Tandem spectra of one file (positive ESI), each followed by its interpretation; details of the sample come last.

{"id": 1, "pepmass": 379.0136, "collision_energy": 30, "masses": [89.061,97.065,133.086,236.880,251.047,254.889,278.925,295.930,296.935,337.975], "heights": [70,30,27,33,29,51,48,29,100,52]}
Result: Reads as inorganic or metal-containing ion. RT 18.2 min.

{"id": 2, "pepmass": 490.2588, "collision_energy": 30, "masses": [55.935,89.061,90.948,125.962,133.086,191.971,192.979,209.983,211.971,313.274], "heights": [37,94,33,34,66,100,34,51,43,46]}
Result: No confident formula. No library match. RT 18.3 min.

{"id": 3, "pepmass": 279.1591, "collision_energy": 30, "precursor_charge": "1+", "masses": [57.071,149.024,150.027,191.071,209.081], "heights": [7,100,9,2,3], "ion": ["C4H9+","C8H5O3+ loss of C8H18O","","",""]}
Result: [M+H]+ of C16H22O4; a weak lead is Dibutyl phthalate, CCCCOC(=O)c1ccccc1C(=O)OCCCC or something close to it. Likely class: Benzene and substituted derivatives. RT 18.5 min.
Ranked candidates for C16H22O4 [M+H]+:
  Dibutyl phthalate, CCCCOC(=O)c1ccccc1C(=O)OCCCC (0.55)
  Diisobutyl phthalate, CC(C)COC(=O)c1ccccc1C(=O)OCC(C)C (0.11)
  something else (0.34)

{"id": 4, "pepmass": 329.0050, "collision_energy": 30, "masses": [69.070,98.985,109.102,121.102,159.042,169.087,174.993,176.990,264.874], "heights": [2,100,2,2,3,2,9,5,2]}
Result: Reads as inorganic or metal-containing ion. A better scan would help confirm this. RT 18.3 min.

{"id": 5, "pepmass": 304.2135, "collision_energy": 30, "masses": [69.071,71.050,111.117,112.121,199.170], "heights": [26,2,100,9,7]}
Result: No confident formula. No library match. The spectrum may be mixed. RT 18.5 min.

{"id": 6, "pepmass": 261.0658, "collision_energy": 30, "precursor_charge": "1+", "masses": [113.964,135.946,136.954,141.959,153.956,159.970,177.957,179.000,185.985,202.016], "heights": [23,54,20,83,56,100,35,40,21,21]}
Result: Likely iron adduct ion: FeC9H19NO4+. RT 18.7 min.

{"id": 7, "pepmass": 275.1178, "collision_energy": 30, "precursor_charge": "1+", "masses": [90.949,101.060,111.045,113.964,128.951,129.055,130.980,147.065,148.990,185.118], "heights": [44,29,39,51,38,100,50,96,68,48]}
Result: Likely iron adduct ion: FeC11H25NO3+. RT 18.3 min.

{"id": 8, "pepmass": 313.2736, "collision_energy": 30, "precursor_charge": "1+", "masses": [57.034,57.071,71.086,83.086,85.102,91.055,95.086,109.101,309.318,313.275], "heights": [23,61,64,52,49,69,41,21,20,100], "ion": ["C3H5O+","C4H9+","C5H11+","C6H11+","C6H13+","C7H7+","C7H11+","C8H13+","","C19H37O3+ (precursor)"]}
Result: Tentatively the lipid MG 16:0 (C19H38O4, [M+H-H2O]+). RT 18.6 min.

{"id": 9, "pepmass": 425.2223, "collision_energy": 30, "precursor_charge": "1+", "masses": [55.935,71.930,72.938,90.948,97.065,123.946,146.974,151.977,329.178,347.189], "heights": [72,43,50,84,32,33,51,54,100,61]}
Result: No confident formula. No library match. RT 18.3 min.

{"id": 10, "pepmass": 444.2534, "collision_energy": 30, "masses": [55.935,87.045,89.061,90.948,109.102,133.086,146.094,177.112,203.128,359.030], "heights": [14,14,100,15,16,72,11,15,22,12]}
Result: No confident formula. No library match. RT 18.3 min.

{"id": 11, "pepmass": 304.2482, "collision_energy": 30, "precursor_charge": "1+", "masses": [69.071,111.117,112.121,199.170], "heights": [26,100,8,7], "ion": ["C5H9+","C8H15+ loss of C8H19NO4","","C12H23O2+ loss of C4H11NO2"]}
Result: Likely 2,2,4-Trimethyl-1,3-pentadienol diisobutyrate, CC(C)C(=O)OCC(C)(C)C(OC(=O)C(C)C)C(C)C (C16H30O4, [M+NH4]+). RT 18.6 min.
Ranked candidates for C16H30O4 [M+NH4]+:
  2,2,4-Trimethyl-1,3-pentadienol diisobutyrate, CC(C)C(=O)OCC(C)(C)C(OC(=O)C(C)C)C(C)C (0.87)
  (3-butanoyloxy-2,2,4-trimethylpentyl) butanoate, CCCC(=O)OCC(C)(C)C(OC(=O)CCC)C(C)C (0.04)
  something else (0.09)

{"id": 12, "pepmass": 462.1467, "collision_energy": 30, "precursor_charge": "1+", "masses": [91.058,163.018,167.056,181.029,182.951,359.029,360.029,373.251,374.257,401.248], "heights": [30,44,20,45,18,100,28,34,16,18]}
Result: Reads as siloxane background ion. A better scan would help confirm this. RT 18.3 min.

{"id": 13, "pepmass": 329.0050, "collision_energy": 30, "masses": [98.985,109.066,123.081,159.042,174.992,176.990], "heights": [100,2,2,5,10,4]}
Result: Reads as inorganic or metal-containing ion. A better scan would help confirm this. RT 18.6 min.

{"id": 14, "pepmass": 435.1763, "collision_energy": 30, "precursor_charge": "1+", "masses": [57.034,75.045,81.071,93.056,97.065,99.045,106.066,113.061,132.045,269.094], "heights": [30,69,13,100,27,19,16,21,47,17], "ion": ["C3H5O+","C3H7O2+","C6H9+","C3H9O3+","C6H9O+","C5H7O2+","C7H8N+","C6H9O2+","C8H6NO+","C15H13N2O3+ loss of C6H14O5"]}
Result: Best ion formula, uncertain: C21H27N2O8+. RT 18.6 min.
Ranked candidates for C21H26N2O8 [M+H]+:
  O=C(Nc1ccc(Cc2ccc(NC(=O)OCC(O)CO)cc2)cc1)OCC(O)CO (in silico) (0.18)
  something else (0.82)

{"id": 15, "pepmass": 259.1904, "collision_energy": 30, "precursor_charge": "1+", "masses": [57.071,101.060,111.045,113.060,129.055,139.964,147.065,174.985,176.960,185.118], "heights": [33,65,68,17,100,12,95,42,13,20], "ion": ["C4H9+","C5H9O2+ loss of C9H18O2","C6H7O2+ loss of C8H20O2","C6H9O2+ loss of C8H18O2","C6H9O3+ loss of C8H18O","","C6H11O4+ loss of C8H16","","","C10H17O3+ loss of C4H10O"]}
Result: Ion C14H27O4+, likely [M+H]+ of C14H26O4; structure open. Likely class: Fatty Acyls. RT 18.6 min.
Ranked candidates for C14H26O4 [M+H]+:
  dibutyladipate, CCCCOC(=O)CCCCC(=O)OCCCC (0.30)
  Diisobutyl adipate, CC(C)COC(=O)CCCCC(=O)OCC(C)C (0.19)
  something else (0.51)

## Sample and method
Organism listed for the study: Reticulitermes speratus
MS platform: Q Exactive
Sample: tissue: King food; isolate: KF_MT552; organism: Reticulitermes speratus
